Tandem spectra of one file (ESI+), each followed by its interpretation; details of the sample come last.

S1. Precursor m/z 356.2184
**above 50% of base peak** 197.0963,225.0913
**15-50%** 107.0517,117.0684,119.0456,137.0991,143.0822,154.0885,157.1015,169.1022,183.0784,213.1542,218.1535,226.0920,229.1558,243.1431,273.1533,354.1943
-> Best ion formula, uncertain: C22H30NO3+. This scan alone may not settle the call. Much of the strong signal is not assigned to this ion. RT 4.0 min.

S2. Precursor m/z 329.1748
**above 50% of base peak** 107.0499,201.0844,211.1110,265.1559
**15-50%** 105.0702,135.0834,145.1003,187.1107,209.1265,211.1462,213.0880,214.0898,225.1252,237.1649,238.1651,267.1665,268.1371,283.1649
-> Composition C20H25O4+; not identified further. Much of the strong signal is not assigned to this ion. RT 4.0 min.

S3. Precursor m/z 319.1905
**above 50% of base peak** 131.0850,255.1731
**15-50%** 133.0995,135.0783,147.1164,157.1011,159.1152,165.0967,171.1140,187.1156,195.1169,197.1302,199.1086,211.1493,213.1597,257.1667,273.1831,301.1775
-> Composition C19H27O4+; not identified further. Much of the strong signal is not assigned to this ion. RT 4.1 min.

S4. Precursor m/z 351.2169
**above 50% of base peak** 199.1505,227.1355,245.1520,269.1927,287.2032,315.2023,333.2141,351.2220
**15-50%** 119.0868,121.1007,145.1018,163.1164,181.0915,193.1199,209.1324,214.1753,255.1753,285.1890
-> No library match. No formula scored well. Neutral losses: CH2O2 + H2O to 287.2032. By mass alone: 145.1018 C11H13+. RT 4.1 min.

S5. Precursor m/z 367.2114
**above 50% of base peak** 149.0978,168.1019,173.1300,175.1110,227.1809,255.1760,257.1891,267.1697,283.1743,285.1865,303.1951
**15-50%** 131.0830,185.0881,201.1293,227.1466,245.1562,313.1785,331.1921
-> Ion C20H31O6+, likely [M+H]+ of C20H30O6; structure open. Estimated probability 0.78. RT 4.2 min.
Annotated peaks: 331.1921: C20H27O4+; 313.1785: C20H25O3+; 303.1951: C19H27O3+; 285.1865: C19H25O2+; 257.1891: C18H25O+; 255.1760: C18H23O+; 227.1809: C17H23+; 175.1110: C12H15O+

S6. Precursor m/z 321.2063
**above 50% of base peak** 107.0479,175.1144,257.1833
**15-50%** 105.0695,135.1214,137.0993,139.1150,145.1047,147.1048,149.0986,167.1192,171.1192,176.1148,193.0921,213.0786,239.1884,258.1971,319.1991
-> Best ion formula, uncertain: C19H29O4+. Much of the strong signal is not assigned to this ion. RT 4.2 min.

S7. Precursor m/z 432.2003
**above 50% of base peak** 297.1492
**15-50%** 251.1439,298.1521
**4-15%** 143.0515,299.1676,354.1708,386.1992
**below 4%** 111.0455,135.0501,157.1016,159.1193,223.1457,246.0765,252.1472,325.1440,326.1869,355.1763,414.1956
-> Best ion formula, uncertain: C23H30NO7+. Estimated probability 0.66. RT 4.2 min.
Annotated peaks: 386.1992: C22H28NO5+; 354.1708: C21H24NO4+; 297.1492: C19H21O3+; 251.1439: C18H19O+

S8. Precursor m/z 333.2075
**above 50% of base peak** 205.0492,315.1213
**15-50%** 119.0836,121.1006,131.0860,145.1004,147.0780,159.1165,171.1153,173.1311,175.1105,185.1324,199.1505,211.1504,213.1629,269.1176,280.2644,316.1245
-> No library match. No formula scored well. By mass alone: 159.1165 C12H15+, 131.0860 C10H11+. RT 4.3 min.

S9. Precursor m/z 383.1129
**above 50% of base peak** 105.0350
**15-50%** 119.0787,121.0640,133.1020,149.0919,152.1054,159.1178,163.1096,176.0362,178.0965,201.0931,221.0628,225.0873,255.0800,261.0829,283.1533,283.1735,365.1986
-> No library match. No formula scored well. By mass alone: 159.1178 C12H15+, 133.1020 C10H13+. RT 4.3 min.

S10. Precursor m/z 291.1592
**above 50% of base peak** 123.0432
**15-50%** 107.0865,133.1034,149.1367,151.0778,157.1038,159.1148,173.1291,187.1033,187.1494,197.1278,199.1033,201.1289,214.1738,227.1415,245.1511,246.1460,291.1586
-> Composition C17H23O4+; not identified further. Much of the strong signal is not assigned to this ion. RT 4.3 min.

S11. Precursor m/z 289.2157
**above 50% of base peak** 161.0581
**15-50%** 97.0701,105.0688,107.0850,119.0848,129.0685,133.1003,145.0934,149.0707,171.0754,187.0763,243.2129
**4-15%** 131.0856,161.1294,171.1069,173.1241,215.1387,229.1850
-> Best ion formula, uncertain: C19H29O2+. RT 4.4 min.

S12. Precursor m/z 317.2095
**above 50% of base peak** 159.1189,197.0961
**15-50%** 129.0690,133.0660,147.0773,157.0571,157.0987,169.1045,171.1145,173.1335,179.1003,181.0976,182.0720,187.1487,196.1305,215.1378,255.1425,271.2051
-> Best ion formula, uncertain: C20H29O3+. Much of the strong signal is not assigned to this ion. RT 4.4 min.

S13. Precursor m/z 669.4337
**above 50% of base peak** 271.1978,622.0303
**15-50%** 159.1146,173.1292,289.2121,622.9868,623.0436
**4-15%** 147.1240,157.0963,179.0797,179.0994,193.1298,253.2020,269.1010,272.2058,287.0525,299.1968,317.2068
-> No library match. No formula scored well. By mass alone: 147.1240 C5H15N4O+. RT 4.4 min.

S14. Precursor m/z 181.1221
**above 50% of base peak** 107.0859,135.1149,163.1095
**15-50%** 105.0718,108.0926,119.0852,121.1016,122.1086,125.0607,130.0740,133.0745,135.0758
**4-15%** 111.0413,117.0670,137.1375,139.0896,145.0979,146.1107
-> Ion C11H17O2+, likely [M+H]+ of C11H16O2; structure open. RT 4.4 min.

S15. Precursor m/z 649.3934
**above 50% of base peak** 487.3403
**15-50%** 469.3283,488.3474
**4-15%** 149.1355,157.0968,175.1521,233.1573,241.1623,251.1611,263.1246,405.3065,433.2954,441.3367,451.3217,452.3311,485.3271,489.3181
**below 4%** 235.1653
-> Best ion formula, uncertain: C36H57O10+. This scan alone may not settle the call. Estimated probability 0.75. RT 4.5 min.
Annotated peaks: 489.3181: C29H45O6+; 487.3403: C30H47O5+; 485.3271: C30H45O5+; 469.3283: C30H45O4+; 451.3217: C30H43O3+; 441.3367: C29H45O3+; 433.2954: C26H41O5+

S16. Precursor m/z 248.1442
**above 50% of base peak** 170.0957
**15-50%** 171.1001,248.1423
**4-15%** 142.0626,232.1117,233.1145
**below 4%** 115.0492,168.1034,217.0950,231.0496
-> Best ion formula, uncertain: C18H18N+. This scan alone may not settle the call. Estimated probability 0.70. RT 4.5 min.
Annotated peaks: 248.1423: precursor; 232.1117: C17H14N+; 170.0957: C12H12N+

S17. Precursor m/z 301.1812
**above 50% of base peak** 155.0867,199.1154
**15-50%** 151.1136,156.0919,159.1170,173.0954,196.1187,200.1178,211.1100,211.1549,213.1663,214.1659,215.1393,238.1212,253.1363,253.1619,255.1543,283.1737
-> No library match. No formula scored well. By mass alone: 159.1170 C12H15+. RT 4.6 min.

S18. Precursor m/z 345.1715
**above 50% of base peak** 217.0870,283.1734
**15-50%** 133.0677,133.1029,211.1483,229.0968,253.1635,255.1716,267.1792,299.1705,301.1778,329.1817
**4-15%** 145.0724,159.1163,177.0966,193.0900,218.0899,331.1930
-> Composition C20H25O5+; not identified further. This scan alone may not settle the call. Much of the strong signal is not assigned to this ion. RT 4.6 min.

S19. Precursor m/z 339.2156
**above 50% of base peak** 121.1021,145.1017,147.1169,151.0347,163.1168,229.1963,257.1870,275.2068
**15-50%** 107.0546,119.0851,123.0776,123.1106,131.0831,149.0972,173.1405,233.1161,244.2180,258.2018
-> Best ion formula, uncertain: C19H31O5+. Much of the strong signal is not assigned to this ion. RT 4.6 min.

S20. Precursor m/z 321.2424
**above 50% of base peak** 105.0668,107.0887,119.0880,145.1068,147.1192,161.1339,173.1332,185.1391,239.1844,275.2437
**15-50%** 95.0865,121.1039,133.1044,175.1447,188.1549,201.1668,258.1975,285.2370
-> Composition C20H33O3+; not identified further. Much of the strong signal is not assigned to this ion. RT 4.6 min.

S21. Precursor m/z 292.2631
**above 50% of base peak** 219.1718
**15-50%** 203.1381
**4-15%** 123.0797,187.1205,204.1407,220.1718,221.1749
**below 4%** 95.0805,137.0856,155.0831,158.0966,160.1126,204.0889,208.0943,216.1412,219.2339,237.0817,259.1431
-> Composition C19H34NO+; not identified further. This scan alone may not settle the call. Much of the strong signal is not assigned to this ion. RT 4.7 min.

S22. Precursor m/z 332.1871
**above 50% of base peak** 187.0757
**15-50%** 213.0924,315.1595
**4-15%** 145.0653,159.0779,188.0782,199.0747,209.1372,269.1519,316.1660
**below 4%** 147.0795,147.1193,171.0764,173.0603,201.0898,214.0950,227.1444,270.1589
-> Ion C19H26NO4+, likely [M+NH4]+ of C19H22O4; structure open. Estimated probability 0.85. RT 4.7 min.
Possible structures for C19H22O4 [M+NH4]+ (probability): CC(=O)c1ccc2c(c1)C(=O)CC1C(C)(C(=O)O)CCCC21C (0.47); something else (0.53)
Annotated peaks: 315.1595: C19H23O4+; 269.1519: C18H21O2+; 213.0924: C14H13O2+; 199.0747: C13H11O2+; 187.0757: C12H11O2+; 145.0653: C10H9O+

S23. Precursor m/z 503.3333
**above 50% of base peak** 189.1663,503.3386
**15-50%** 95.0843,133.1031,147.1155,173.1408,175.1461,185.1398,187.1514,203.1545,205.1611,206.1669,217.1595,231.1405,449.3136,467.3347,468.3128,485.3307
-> Best ion formula, uncertain: C30H47O6+. This scan alone may not settle the call. Much of the strong signal is not assigned to this ion. RT 4.7 min.

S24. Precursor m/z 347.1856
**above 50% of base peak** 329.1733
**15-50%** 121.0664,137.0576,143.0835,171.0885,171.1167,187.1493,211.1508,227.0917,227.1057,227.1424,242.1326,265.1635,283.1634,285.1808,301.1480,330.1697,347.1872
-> Best ion formula, uncertain: C20H27O5+. The call may need more than this one scan. Much of the strong signal is not assigned to this ion. RT 4.7 min.

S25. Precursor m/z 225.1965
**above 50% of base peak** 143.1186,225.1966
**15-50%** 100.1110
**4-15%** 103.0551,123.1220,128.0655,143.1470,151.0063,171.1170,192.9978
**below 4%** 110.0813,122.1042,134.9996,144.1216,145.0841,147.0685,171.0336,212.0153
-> [M+H]+ of C13H24N2O; best candidate, uncertain: Dicyclohexylurea, O=C(NC1CCCCC1)NC1CCCCC1. This scan alone may not settle the call. Estimated probability 0.60. RT 4.8 min.
Possible structures for C13H24N2O [M+H]+ (probability): Dicyclohexylurea, O=C(NC1CCCCC1)NC1CCCCC1 (0.60); something else (0.40)
Annotated peaks: 225.1966: precursor; 143.1186: C7H15N2O+; 103.0551: C8H7+; 100.1110: C6H14N+

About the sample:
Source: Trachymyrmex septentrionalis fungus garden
Acquired on: maXis
Study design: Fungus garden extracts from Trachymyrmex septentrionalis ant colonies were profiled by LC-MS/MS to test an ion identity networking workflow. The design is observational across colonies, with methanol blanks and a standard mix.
Material: fungus garden
Latitude and longitude as deposited: 34.92 N, 79.35 W
Method: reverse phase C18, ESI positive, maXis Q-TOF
Extract: dichloromethane-methanol 2:1
Title: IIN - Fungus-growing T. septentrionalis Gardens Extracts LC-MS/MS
Keywords: Trachymyrmex septentrionalis, Fungus-growing ants
